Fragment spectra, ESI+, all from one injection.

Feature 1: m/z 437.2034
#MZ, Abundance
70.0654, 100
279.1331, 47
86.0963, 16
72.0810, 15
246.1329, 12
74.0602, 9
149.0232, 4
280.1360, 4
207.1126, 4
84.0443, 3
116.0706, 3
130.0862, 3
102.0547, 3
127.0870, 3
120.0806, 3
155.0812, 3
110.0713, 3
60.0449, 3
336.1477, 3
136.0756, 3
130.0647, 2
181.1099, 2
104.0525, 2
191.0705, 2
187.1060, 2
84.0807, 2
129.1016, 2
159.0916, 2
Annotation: Likely formula C20H28N4O7 ([M+H]+, ion C20H29N4O7+). Likely class: Polypeptides. Elutes at 0.9 min.
Peak formulas, by exact mass: 70.0654: C4H8N+ | 72.0810: C4H10N+ | 74.0602: C3H8NO+ | 86.0963: C5H12N+ | 149.0232: C8H5O3+ | 246.1329: C11H20NO5+ loss of C9H9N3O2 | 279.1331: C14H19N2O4+ loss of C6H10N2O3
Candidates for C20H28N4O7 [M+H]+, with the chance of each: CC(NC(=O)C(N)CO)C(=O)N1CCCC1C(=O)NC(Cc1ccc(O)cc1)C(=O)O (in silico) 0.12 | CC(N)C(=O)NC(CO)C(=O)N1CCCC1C(=O)NC(Cc1ccc(O)cc1)C(=O)O (in silico) 0.04 | not listed 0.84

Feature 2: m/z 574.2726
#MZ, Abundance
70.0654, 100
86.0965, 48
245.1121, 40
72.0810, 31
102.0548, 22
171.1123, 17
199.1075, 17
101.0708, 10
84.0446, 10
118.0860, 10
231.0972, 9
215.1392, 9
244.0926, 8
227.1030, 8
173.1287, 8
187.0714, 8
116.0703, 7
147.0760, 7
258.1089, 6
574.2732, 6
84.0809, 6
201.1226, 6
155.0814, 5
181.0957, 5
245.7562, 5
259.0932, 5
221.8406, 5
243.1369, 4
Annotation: Likely formula C24H39N5O11 ([M+H]+, ion C24H40N5O11+). Elutes at 1.4 min.
Peak formulas, by exact mass: 70.0654: C4H8N+ | 72.0810: C4H10N+ | 84.0446: C4H6NO+ | 84.0809: C5H10N+ | 86.0965: C5H12N+ | 101.0708: C4H9N2O+ | 102.0548: C4H8NO2+ | 116.0703: C5H10NO2+ | 118.0860: C5H12NO2+ | 147.0760: C5H11N2O3+ | 155.0814: C7H11N2O2+ | 171.1123: C8H15N2O2+ | 173.1287: C8H17N2O2+ | 187.0714: C7H11N2O4+ | 199.1075: C9H15N2O3+ | 201.1226: C9H17N2O3+ | 215.1392: C10H19N2O3+ | 227.1030: C10H15N2O4+ | 231.0972: C9H15N2O5+ | 243.1369: C16H19O2+ | 244.0926: C9H14N3O5+ | 245.1121: C10H17N2O5+ | 258.1089: C10H16N3O5+ | 259.0932: C10H15N2O6+ | 574.2732: precursor

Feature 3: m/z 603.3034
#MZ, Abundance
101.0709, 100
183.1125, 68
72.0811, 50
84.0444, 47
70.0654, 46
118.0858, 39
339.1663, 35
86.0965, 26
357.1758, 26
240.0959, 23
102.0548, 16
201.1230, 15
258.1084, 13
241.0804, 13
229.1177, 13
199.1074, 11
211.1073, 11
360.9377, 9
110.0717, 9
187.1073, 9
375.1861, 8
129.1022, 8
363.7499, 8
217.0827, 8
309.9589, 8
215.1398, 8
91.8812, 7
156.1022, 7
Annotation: Fragments with one fitting formula: 156.1022 C8H14NO2+, 118.0858 C5H12NO2+, 102.0548 C4H8NO2+, 101.0709 C4H9N2O+, 86.0965 C5H12N+, 84.0444 C4H6NO+, 72.0811 C4H10N+, 70.0654 C4H8N+. Possible markers: 86.0965 (leucine or isoleucine immonium), 84.0444 (glutamate or glutamine fragment), 70.0654 (proline immonium). No formula scored well. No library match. Elutes at 1.3 min.

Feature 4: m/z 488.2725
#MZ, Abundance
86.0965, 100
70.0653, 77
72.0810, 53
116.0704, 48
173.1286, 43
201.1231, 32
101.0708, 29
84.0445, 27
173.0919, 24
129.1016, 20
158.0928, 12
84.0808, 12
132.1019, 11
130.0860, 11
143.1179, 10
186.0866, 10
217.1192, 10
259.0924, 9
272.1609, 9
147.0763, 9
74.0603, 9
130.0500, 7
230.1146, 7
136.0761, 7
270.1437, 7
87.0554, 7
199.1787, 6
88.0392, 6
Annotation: Ion formula probably C21H38N5O8+. Elutes at 1.2 min.
Peak formulas, by exact mass: 70.0653: C4H8N+ | 72.0810: C4H10N+ | 74.0603: C3H8NO+ | 84.0445: C4H6NO+ | 84.0808: C5H10N+ | 86.0965: C5H12N+ | 87.0554: C3H7N2O+ | 88.0392: C3H6NO2+ | 101.0708: C4H9N2O+ | 116.0704: C5H10NO2+ | 129.1016: C6H13N2O+ | 130.0500: C5H8NO3+ | 130.0860: C6H12NO2+ | 132.1019: C6H14NO2+ | 136.0761: C8H10NO+ | 143.1179: C7H15N2O+ | 147.0763: C5H11N2O3+ | 158.0928: C6H12N3O2+ | 173.0919: C7H13N2O3+ | 173.1286: C8H17N2O2+ | 186.0866: C7H12N3O3+ | 201.1231: C9H17N2O3+ | 217.1192: C9H17N2O4+ | 259.0924: C10H15N2O6+ | 270.1437: C12H20N3O4+ | 272.1609: C12H22N3O4+

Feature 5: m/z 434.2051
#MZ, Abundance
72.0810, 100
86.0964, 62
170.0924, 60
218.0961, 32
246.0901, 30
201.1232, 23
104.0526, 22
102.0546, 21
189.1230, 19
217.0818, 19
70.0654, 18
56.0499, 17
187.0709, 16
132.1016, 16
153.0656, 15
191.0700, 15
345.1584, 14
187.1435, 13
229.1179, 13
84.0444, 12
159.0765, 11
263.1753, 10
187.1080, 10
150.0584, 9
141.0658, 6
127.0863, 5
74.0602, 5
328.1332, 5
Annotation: Fragments with one fitting formula: 102.0546 C4H8NO2+, 86.0964 C5H12N+, 84.0444 C4H6NO+, 74.0602 C3H8NO+, 72.0810 C4H10N+, 70.0654 C4H8N+, 56.0499 C3H6N+. Possible markers: 86.0964 (leucine or isoleucine immonium), 70.0654 (proline immonium). No formula scored well. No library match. Elutes at 1.2 min.

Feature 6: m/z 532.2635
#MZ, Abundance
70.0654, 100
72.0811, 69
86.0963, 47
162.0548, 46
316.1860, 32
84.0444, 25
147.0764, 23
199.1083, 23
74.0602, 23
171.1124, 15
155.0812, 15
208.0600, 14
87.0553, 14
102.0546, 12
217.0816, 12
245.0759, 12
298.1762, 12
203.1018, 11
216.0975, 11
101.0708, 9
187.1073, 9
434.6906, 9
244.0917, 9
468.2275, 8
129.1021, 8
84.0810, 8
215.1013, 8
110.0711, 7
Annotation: Fragments with one fitting formula: 102.0546 C4H8NO2+, 101.0708 C4H9N2O+, 87.0553 C3H7N2O+, 86.0963 C5H12N+, 84.0810 C5H10N+, 84.0444 C4H6NO+, 74.0602 C3H8NO+, 72.0811 C4H10N+, 70.0654 C4H8N+. Possible markers: 86.0963 (leucine or isoleucine immonium), 84.0444 (glutamate or glutamine fragment), 70.0654 (proline immonium). No formula scored well. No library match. Elutes at 1.3 min.

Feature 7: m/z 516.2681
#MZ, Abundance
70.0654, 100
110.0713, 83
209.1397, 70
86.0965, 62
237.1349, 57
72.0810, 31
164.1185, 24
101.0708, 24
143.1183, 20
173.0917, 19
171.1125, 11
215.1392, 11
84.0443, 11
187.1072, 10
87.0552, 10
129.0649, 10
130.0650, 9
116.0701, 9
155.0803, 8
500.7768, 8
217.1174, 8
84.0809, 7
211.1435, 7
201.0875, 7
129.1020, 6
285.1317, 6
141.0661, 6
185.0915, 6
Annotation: Likely formula C22H37N5O9 ([M+H]+, ion C22H38N5O9+). A better scan would help confirm this. Elutes at 1.2 min.
Peak formulas, by exact mass: 70.0654: C4H8N+ | 72.0810: C4H10N+ | 84.0443: C4H6NO+ | 84.0809: C5H10N+ | 86.0965: C5H12N+ | 87.0552: C3H7N2O+ | 101.0708: C4H9N2O+ | 110.0713: C5H8N3+ | 116.0701: C5H10NO2+ | 129.0649: C5H9N2O2+ | 129.1020: C6H13N2O+ | 130.0650: C9H8N+ | 141.0661: C6H9N2O2+ | 143.1183: C7H15N2O+ | 164.1185: C9H14N3+ | 171.1125: C8H15N2O2+ | 173.0917: C7H13N2O3+ | 185.0915: C8H13N2O3+ | 187.1072: C8H15N2O3+ | 201.0875: C8H13N2O4+ | 209.1397: C10H17N4O+ | 215.1392: C10H19N2O3+ | 217.1174: C9H17N2O4+ | 237.1349: C11H17N4O2+

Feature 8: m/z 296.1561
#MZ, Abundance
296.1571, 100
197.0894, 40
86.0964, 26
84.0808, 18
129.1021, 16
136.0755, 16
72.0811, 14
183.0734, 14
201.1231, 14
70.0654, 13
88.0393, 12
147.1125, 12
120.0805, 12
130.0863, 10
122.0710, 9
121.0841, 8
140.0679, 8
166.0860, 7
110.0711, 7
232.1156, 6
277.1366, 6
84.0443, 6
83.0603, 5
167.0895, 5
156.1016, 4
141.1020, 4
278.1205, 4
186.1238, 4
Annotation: Ion formula probably C12H23N3NaO4+. This ion alone may not settle the call. Elutes at 0.8 min.
Peak formulas, by exact mass: 70.0654: C4H8N+ | 72.0811: C4H10N+ | 83.0603: C4H7N2+ | 84.0443: C4H6NO+ | 84.0808: C5H10N+ | 86.0964: C5H12N+ | 88.0393: C3H6NO2+ | 110.0711: C5H8N3+ loss of C7H15NaO4 | 120.0805: C8H10N+ loss of C4H13N2NaO4 | 122.0710: C6H8N3+ loss of C6H15NaO4 | 129.1021: C6H13N2O+ loss of C6H10NNaO3 | 130.0863: C6H12NO2+ loss of C6H11N2NaO2 | 136.0755: C8H10NO+ loss of C4H13N2NaO3 | 140.0679: C5H11NNaO2+ loss of C7H12N2O2 | 141.1020: C7H13N2O+ loss of C5H10NNaO3 | 147.1125: C6H15N2O2+ loss of C6H8NNaO2 | 156.1016: C8H14NO2+ loss of C4H9N2NaO2 | 166.0860: C9H12NO2+ loss of C3H11N2NaO2 | 183.0734: C6H12N2NaO3+ loss of C6H11NO | 186.1238: C8H16N3O2+ loss of C4H7NaO2 | 197.0894: C7H14N2NaO3+ loss of C5H9NO | 201.1231: C9H17N2O3+ loss of C3H6NNaO | 296.1571: precursor

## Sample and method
Organism or sample type: Mus musculus
Mass spectrometer: Q Exactive
Material: feces
Method: C18 UHPLC, Q Exactive, positive mode
Strain: C57BL/6N
Study: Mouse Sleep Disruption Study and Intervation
